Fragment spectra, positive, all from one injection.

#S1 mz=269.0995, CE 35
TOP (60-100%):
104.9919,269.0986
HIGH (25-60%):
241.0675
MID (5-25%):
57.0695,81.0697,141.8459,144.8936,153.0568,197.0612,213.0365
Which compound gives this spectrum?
Precursor loses C2H4 to 241.0675, C4H8 to 213.0365. Composition C17H17OS+; not identified further. A better scan would help confirm this. RT = 12.2 min

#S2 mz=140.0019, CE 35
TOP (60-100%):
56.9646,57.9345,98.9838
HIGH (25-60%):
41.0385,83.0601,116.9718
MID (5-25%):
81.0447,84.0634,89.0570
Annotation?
Reads as inorganic or metal-containing ion. RT = 12.2 min

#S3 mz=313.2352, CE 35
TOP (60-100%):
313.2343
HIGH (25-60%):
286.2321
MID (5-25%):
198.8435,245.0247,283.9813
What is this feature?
Composition C16H34NaO4+; not identified further. This ion alone may not settle the call. RT = 12.2 min

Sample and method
Source: Homo sapiens
Instrument: Thermo Orbitrap Fusion Lumos Tribrid
Clinical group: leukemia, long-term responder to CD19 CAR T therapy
Method: HILIC positive
Time: day 28 after CAR T infusion
Material: bone marrow serum
Treatment: CD19 CAR T cell therapy
Sample metadata: sample source: Bone marrow serum
Project: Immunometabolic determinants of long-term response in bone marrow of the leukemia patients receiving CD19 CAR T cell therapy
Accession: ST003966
